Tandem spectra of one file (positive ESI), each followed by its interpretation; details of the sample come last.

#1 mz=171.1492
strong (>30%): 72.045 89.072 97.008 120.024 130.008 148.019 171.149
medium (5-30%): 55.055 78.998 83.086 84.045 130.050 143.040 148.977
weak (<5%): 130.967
Ion C9H19N2O+, likely [M+H]+ of C9H18N2O; structure open. Estimated probability 0.79. RT = 9.5 min.
Candidates for C9H18N2O [M+H]+, with the chance of each: 3-Cyclohexyl-1,1-dimethylurea, CN(C)C(=O)NC1CCCCC1, p=0.43 | other, p=0.57
Peak formulas, by exact mass: 171.149 = C9H19N2O+ precursor | 89.072 = C3H9N2O+ (loss of C6H10) | 84.045 = C4H6NO+ (loss of C5H13N) | 83.086 = C6H11+ (loss of C3H8N2O) | 72.045 = C3H6NO+ (loss of C6H13N) | 55.055 = C4H7+ (loss of C5H12N2O)

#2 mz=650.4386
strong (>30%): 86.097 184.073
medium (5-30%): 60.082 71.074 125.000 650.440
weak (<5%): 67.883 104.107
Likely the lipid PC 25:1;O (C33H65NO9P, [M]+). Estimated probability 0.70. RT = 9.5 min.
Peak formulas, by exact mass: 650.440 = C33H65NO9P+ precursor | 184.073 = C5H15NO4P+ | 125.000 = C2H6O4P+ | 104.107 = C5H14NO+ | 86.097 = C5H12N+ | 60.082 = C3H10N+

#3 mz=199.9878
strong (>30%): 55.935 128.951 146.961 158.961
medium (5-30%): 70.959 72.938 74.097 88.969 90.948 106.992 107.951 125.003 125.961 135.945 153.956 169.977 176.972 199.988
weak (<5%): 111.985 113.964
Reads as inorganic or metal-containing ion. Estimated probability 0.80. RT = 9.5 min

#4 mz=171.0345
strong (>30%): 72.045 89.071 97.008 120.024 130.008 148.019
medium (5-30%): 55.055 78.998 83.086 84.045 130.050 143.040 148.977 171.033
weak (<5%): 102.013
No formula scored well. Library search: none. RT = 9.5 min

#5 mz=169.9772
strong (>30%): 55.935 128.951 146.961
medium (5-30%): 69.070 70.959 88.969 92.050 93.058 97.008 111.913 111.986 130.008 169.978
Reads as inorganic or metal-containing ion. Estimated probability 0.80. RT = 9.5 min

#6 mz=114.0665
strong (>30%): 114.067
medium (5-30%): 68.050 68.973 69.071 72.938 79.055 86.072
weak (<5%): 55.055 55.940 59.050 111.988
Composition C4H8N3O+; not identified further. RT = 9.5 min

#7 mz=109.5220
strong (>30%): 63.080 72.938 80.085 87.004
Reads as inorganic or metal-containing ion. This scan alone may not settle the call. Estimated probability 0.78. RT = 9.6 min

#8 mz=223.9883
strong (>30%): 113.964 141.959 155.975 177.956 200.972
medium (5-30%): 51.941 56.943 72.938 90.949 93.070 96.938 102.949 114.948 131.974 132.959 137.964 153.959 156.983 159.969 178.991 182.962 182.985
Reads as inorganic or metal-containing ion. Estimated probability 0.80. RT = 9.6 min

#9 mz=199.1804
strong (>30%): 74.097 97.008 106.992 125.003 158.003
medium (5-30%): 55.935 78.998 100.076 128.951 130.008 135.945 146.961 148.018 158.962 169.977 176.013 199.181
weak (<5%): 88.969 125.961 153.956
Tentative composition C11H23N2O+. This scan alone may not settle the call. Much of the strong signal is not assigned to this ion. RT = 9.6 min

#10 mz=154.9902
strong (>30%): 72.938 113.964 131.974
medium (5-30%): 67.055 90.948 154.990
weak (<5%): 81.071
Reads as inorganic or metal-containing ion. Estimated probability 0.80. RT = 9.6 min

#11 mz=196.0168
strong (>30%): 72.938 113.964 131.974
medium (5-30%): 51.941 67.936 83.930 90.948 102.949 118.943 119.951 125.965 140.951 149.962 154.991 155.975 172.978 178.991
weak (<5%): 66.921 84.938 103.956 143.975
Reads as inorganic or metal-containing ion. Estimated probability 0.80. RT = 9.6 min

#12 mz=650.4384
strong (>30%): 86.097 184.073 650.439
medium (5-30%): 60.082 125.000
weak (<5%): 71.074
Likely the lipid PC 25:1;O (C33H65NO9P, [M]+). Estimated probability 0.70. RT = 9.6 min.
Peak formulas, by exact mass: 650.439 = C33H65NO9P+ precursor | 184.073 = C5H15NO4P+ | 125.000 = C2H6O4P+ | 86.097 = C5H12N+ | 60.082 = C3H10N+

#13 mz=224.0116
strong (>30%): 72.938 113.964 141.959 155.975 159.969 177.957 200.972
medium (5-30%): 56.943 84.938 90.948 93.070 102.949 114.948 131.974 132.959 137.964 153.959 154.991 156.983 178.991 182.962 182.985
Reads as inorganic or metal-containing ion. Estimated probability 0.80. RT = 9.6 min

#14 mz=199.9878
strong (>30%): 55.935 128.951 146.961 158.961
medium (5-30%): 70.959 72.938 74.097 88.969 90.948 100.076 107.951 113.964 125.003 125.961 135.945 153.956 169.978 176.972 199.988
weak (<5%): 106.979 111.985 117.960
Reads as inorganic or metal-containing ion. Estimated probability 0.80. RT = 9.6 min

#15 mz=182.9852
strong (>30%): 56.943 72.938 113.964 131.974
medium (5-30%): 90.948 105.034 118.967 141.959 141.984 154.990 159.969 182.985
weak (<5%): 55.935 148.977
Reads as inorganic or metal-containing ion. Estimated probability 0.80. RT = 9.6 min

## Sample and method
Species: Mus musculus domesticus
Instrument: Q Exactive
Run details: material: serum
Dataset: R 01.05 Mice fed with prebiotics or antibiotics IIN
Tags: Mice serum, antibiotics, prebiotics
